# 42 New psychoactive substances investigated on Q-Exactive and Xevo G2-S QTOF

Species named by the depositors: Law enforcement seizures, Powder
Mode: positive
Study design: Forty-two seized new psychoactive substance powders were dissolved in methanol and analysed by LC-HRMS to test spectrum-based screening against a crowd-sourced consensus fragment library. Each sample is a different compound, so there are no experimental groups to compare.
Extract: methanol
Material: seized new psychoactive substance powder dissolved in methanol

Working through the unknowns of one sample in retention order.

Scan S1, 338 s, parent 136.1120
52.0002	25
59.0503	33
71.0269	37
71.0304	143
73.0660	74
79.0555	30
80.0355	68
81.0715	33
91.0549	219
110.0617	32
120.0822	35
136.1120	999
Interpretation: The ion is C9H14N+.

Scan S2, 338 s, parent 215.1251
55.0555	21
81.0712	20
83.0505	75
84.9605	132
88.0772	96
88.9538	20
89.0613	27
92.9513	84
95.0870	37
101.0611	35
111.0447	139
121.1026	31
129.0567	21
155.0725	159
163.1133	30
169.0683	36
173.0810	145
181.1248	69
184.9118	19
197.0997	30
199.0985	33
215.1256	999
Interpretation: Small ions: 89.0613 C4H9O2+.

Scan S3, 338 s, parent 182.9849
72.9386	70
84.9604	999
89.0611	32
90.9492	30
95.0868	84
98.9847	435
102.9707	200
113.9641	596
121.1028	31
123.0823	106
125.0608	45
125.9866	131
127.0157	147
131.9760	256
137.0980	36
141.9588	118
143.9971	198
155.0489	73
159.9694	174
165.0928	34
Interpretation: Likely inorganic or metal-containing ion. This scan alone may not settle the call.
